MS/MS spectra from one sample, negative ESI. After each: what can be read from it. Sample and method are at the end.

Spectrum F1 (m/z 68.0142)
50.004/57% C3N- (loss of H2O)
60.304/19%
68.014/100% precursor
ID: Likely formula C3H3NO ([M-H]-, ion C3H2NO-). This scan alone may not settle the call. (p = 0.83). tR 230 s. CE 77.
Possible structures for C3H3NO [M-H]- (probability): 2-aminocycloprop-2-en-1-one, Nc1cc1=O (0.14) | Propiolamide, C#CC(N)=O (0.08) | 2-hydroxyprop-2-enenitrile, C=C(O)C#N (0.06) | none of these (0.72)

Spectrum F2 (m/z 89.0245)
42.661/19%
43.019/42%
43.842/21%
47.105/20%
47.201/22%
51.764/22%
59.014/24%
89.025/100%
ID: Composition C3H5O3-; not identified further. tR 232 s. CE 77.

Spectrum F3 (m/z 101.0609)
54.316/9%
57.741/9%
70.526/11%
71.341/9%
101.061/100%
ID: Composition C5H9O2-; not identified further. This scan alone may not settle the call. tR 232 s. CE 77.

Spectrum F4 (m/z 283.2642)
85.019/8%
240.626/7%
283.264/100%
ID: Composition C18H35O2-; not identified further. This scan alone may not settle the call. tR 231 s. CE 77.

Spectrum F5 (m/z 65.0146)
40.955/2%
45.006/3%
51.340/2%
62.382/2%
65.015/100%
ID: Tentative composition C3HN2-. This scan alone may not settle the call. tR 231 s. CE 77.

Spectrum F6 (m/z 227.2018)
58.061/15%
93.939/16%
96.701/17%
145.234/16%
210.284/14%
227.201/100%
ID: Tentative composition C14H27O2-. This scan alone may not settle the call. tR 228 s. CE 77.

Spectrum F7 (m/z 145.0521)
40.172/8%
57.716/8%
61.311/8%
64.134/7%
118.041/100% C6H4N3- (loss of HCN)
145.052/50% precursor
ID: Likely formula C7H6N4 ([M-H]-, ion C7H5N4-). This scan alone may not settle the call. (p = 0.92). tR 229 s. CE 77.

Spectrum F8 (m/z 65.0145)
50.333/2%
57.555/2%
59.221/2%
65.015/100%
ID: Tentative composition C3HN2-. This scan alone may not settle the call. tR 228 s. CE 77.

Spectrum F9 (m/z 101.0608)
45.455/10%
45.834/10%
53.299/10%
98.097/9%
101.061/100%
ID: Composition C5H9O2-; not identified further. This scan alone may not settle the call. tR 228 s. CE 77.

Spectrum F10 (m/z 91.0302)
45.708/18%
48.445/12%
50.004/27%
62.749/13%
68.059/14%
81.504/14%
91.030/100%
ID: Composition C5H3N2-; not identified further. This scan alone may not settle the call. tR 229 s. CE 77.

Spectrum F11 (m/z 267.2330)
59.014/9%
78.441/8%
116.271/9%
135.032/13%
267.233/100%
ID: Tentative composition C17H31O2-. This scan alone may not settle the call. tR 231 s. CE 77.

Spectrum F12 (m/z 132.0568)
52.976/25%
67.030/45% C3H3N2- (loss of C4H3N)
78.043/25%
91.030/73% C5H3N2- (loss of C2H3N)
132.057/100% precursor
ID: Likely formula C7H7N3 ([M-H]-, ion C7H6N3-). (p = 0.88). tR 232 s. CE 77.

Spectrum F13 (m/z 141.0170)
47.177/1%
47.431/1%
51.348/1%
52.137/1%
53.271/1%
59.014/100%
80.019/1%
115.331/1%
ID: Reads as salt cluster ion (C4H6O4Na-). This scan alone may not settle the call. (p = 0.95). tR 232 s. CE 77.

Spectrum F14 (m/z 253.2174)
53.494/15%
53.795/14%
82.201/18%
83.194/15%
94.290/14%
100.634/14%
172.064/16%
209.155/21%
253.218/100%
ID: Composition C16H29O2-; not identified further. This scan alone may not settle the call. tR 230 s. CE 77.

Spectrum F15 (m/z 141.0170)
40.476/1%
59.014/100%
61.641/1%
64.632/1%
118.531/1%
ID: Reads as salt cluster ion (C4H6O4Na-). This scan alone may not settle the call. (p = 0.95). tR 229 s. CE 77.

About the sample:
Organism or sample type: Escherichia coli
Instrument: Thermo Orbitrap Exploris 240
Preparation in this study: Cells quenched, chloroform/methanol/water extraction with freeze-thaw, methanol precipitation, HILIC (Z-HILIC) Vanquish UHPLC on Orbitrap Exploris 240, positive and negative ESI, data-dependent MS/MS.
Sample metadata: strain: clinical isolate; time: 4 h; treatment: untreated growth control; material: bacterial cell pellet
Dataset: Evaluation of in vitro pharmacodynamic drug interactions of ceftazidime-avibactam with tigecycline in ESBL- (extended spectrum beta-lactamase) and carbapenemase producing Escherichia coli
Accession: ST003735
